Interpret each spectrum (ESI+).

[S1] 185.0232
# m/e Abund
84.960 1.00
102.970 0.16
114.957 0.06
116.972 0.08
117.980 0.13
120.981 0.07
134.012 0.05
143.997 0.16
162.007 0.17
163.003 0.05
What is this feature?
Likely calcium adduct ion: CaC5H9N2O3+. It comes off at 8.2 min.

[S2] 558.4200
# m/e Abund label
112.112 0.05
115.075 0.08 C6H11O2+
117.091 1.00 C6H13O2+
175.133 0.44 C9H19O3+
233.175 0.09 C12H25O4+
297.833 0.04
439.189 0.05
468.165 0.04
What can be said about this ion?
[M+NH4]+ of C27H56O10; best candidate, uncertain: PPG (9), CC(O)COC(C)COC(C)COC(C)COC(C)COC(C)COC(C)COC(C)COC(C)CO. Class: Organooxygen compounds. It comes off at 8.3 min.
Structure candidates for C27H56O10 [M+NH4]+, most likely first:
  PPG (9), CC(O)COC(C)COC(C)COC(C)COC(C)COC(C)COC(C)COC(C)COC(C)CO, p=0.66
  not listed, p=0.34

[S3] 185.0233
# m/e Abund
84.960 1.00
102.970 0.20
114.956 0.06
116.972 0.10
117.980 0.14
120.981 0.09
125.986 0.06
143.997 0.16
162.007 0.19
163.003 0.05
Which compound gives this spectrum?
Likely calcium adduct ion: CaC5H9N2O3+. It comes off at 8.3 min.

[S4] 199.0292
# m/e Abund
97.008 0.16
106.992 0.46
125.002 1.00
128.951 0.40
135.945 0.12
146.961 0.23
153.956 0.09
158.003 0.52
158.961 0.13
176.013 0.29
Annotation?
Likely inorganic or metal-containing ion. A better scan would help confirm this. It comes off at 7.7 min.

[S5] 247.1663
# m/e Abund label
124.087 1.00 C6H10N3+ loss of C6H9N3
125.091 0.09
148.088 0.04
165.113 0.03
189.114 0.02
229.077 0.07
230.079 0.02
247.167 0.03 C12H19N6+ precursor
Annotation?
Ion formula probably C12H19N6+. It comes off at 7.9 min.

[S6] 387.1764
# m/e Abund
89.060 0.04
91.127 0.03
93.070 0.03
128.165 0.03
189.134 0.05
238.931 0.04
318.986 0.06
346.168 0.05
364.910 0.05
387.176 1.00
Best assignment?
Ion formula probably C20H28NaO6+. A better scan would help confirm this. It comes off at 8.1 min.

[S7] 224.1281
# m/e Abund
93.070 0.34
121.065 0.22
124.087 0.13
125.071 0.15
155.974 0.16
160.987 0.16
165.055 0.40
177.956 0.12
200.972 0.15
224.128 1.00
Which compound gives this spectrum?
The ion is C12H18NO3+. It comes off at 8.3 min.

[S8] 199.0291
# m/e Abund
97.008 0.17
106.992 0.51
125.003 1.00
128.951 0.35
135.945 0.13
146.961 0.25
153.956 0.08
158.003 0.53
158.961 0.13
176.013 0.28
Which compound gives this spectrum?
Likely iron adduct ion: FeC7H13NO2+. A better scan would help confirm this. It comes off at 7.9 min.

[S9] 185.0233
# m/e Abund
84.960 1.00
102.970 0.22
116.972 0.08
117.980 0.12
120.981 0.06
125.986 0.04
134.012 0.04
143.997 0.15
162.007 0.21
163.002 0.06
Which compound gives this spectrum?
Likely calcium adduct ion: CaC5H9N2O3+. It comes off at 8.1 min.

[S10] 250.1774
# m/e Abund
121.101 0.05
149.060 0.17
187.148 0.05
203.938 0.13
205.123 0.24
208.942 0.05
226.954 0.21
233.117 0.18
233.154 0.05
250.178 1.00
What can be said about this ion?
The ion is C13H25NNaO2+. Another ion of the same compound would help confirm this. It comes off at 8.1 min.

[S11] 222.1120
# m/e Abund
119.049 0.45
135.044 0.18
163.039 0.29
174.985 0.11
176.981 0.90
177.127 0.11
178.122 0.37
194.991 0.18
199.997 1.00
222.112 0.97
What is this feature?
Ion formula probably C12H16NO3+. A better scan would help confirm this. It comes off at 8.1 min.

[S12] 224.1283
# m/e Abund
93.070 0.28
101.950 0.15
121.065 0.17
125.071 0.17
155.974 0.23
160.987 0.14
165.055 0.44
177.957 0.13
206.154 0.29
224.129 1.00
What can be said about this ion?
The ion is C12H18NO3+. It comes off at 8.2 min.

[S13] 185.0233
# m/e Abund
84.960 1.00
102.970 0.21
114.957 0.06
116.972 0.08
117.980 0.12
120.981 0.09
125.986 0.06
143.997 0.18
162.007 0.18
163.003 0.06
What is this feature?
Likely calcium adduct ion: CaC5H9N2O3+. It comes off at 7.6 min.

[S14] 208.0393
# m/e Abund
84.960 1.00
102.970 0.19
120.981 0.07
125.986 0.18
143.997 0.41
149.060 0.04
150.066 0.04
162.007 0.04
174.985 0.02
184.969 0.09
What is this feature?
Likely calcium adduct ion: CaC7H10N3O2+. It comes off at 7.9 min.

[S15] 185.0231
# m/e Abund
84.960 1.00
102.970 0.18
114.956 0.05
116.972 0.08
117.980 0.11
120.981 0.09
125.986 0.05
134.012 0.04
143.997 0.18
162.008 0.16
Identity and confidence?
Likely calcium adduct ion: CaC5H9N2O3+. It comes off at 8.0 min.

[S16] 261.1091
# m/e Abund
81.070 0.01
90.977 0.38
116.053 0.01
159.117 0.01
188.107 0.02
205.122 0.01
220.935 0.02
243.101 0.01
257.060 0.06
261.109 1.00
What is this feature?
The ion is C13H18NaO4+. Another ion of the same compound would help confirm this. It comes off at 7.6 min.

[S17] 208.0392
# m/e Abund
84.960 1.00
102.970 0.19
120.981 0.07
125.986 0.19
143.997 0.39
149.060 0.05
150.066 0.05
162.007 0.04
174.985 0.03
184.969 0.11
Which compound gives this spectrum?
Likely calcium adduct ion: CaC7H10N3O2+. It comes off at 8.0 min.

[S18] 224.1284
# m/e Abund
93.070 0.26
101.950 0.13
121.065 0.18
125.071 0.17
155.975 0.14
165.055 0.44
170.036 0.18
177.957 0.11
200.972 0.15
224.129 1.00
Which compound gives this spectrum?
The ion is C12H18NO3+. It comes off at 8.0 min.

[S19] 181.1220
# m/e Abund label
95.085 0.06 C7H11+ loss of C4H6O2
107.086 0.12 C8H11+ loss of C3H6O2
116.972 0.06
121.101 0.09 C9H13+ loss of C2H4O2
135.117 0.23 C10H15+ loss of CH2O2
140.068 0.17
145.101 0.06 C11H13+ loss of 2 H2O
163.112 0.14 C11H15O+ loss of H2O
176.981 0.08
181.122 1.00 C11H17O2+ precursor
Best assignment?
Likely Dihydroactinidiolide, CC1(C)CCCC2(C)OC(=O)C=C12 (C11H16O2, [M+H]+). It comes off at 7.8 min.
Structure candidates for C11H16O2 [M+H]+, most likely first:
  Dihydroactinidiolide, CC1(C)CCCC2(C)OC(=O)C=C12, p=0.84
  not listed, p=0.16

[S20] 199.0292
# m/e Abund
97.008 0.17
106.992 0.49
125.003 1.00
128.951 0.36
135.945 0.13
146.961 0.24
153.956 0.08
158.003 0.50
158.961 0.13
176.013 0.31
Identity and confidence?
Likely iron adduct ion: FeC7H13NO2+. A better scan would help confirm this. It comes off at 8.3 min.

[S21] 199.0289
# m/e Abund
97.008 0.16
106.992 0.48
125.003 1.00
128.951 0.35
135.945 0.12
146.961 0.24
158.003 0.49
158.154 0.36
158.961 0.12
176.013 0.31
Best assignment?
Likely iron adduct ion: FeC7H13NO2+. A better scan would help confirm this. It comes off at 8.1 min.

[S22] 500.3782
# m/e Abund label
115.075 0.15 C6H11O2+
117.091 1.00 C6H13O2+
118.094 0.06
140.068 0.07
175.133 0.55 C9H19O3+
211.111 0.04 C15H15O+
233.175 0.10 C12H25O4+
251.187 0.05 C12H27O5+
447.346 0.08
447.470 0.05
Identity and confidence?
Likely PPG (8), CC(O)COC(C)COC(C)COC(C)COC(C)COC(C)COC(C)COC(C)CO (C24H50O9, [M+NH4]+). Class: Organooxygen compounds. It comes off at 7.8 min.
Structure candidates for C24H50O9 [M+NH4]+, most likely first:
  PPG (8), CC(O)COC(C)COC(C)COC(C)COC(C)COC(C)COC(C)COC(C)CO, p=0.75
  OCCCOCCCOCCCOCCCOCCCOCCCOCCCOCCCO, p=0.05
  CC(O)COC(C)COC(C)COC(C)COCC(C)OCC(C)OCC(C)OCC(C)O, p=0.04
  not listed, p=0.16

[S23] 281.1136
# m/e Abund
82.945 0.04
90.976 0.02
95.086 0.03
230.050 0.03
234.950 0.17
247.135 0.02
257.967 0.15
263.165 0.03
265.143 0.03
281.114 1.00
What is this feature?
Ion formula probably C13H17N2O5+. This spectrum alone may not be enough to confirm it. It comes off at 7.7 min.

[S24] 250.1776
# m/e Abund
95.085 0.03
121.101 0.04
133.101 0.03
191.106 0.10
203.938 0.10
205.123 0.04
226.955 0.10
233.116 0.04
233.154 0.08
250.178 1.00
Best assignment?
The ion is C13H25NNaO2+. Another ion of the same compound would help confirm this. It comes off at 8.2 min.

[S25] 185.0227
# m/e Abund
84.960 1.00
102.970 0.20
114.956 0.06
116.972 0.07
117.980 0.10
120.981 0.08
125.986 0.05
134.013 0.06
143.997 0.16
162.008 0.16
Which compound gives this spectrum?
Likely calcium adduct ion: CaC5H9N2O3+. It comes off at 7.9 min.

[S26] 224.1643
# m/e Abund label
93.070 0.14 C7H9+ loss of C6H13NO2
101.950 0.06
121.065 0.08 C8H9O+ loss of C5H13NO
150.027 0.08
155.974 0.09
164.107 0.20 C10H14NO+ loss of C3H8O
165.055 0.21
206.154 0.64 C13H20NO+ loss of H2O
207.157 0.12
224.164 1.00 C13H22NO2+ precursor
What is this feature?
Ion C13H22NO2+, likely [M+H]+ of C13H21NO2; structure open. It comes off at 8.0 min.

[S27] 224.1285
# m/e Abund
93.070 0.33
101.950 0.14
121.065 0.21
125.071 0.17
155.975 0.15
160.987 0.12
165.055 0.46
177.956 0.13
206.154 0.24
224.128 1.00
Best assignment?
The ion is C12H18NO3+. It comes off at 8.1 min.

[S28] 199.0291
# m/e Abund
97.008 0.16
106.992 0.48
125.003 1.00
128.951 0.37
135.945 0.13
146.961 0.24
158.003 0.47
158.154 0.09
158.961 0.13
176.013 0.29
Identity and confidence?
Likely iron adduct ion: FeC7H13NO2+. A better scan would help confirm this. It comes off at 8.2 min.

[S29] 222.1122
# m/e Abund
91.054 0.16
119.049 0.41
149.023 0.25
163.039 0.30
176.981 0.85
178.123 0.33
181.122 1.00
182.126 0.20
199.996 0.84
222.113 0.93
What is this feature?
Ion formula probably C12H16NO3+. Much of the strong signal is not assigned to this ion. It comes off at 7.9 min.

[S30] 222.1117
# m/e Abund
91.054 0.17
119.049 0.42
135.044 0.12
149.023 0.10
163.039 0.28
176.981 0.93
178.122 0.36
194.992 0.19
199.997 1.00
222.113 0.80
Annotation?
Ion formula probably C12H16NO3+. A better scan would help confirm this. It comes off at 7.7 min.

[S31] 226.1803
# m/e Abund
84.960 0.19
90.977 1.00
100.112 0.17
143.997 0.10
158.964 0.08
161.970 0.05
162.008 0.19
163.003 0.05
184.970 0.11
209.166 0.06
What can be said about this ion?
Ion formula probably C13H24NO2+. A better scan would help confirm this. Much of the strong signal is not assigned to this ion. It comes off at 7.9 min.

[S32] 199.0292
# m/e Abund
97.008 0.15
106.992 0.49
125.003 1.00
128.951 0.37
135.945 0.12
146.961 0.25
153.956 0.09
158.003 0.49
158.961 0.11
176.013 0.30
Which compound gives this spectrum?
Likely iron adduct ion: FeC7H13NO2+. A better scan would help confirm this. It comes off at 8.0 min.

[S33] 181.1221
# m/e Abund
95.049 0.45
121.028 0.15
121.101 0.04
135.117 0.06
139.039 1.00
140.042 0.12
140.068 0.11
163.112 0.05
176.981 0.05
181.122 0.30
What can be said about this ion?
The ion is C11H17O2+. A better scan would help confirm this. Much of the strong signal is not assigned to this ion. It comes off at 7.9 min.

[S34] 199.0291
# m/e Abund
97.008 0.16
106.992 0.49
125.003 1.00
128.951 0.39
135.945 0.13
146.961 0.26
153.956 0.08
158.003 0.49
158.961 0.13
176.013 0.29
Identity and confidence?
Likely inorganic or metal-containing ion. A better scan would help confirm this. It comes off at 7.6 min.

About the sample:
Source given for the study: environmental samples
Instrument: Q Exactive
Preparation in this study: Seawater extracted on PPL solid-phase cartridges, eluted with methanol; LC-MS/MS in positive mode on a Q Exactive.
Method: positive mode
Extract: PPL solid-phase extraction
Material: seawater dissolved organic matter
Dataset: Marine DOM Hawaii K-Bay Survey
Keywords: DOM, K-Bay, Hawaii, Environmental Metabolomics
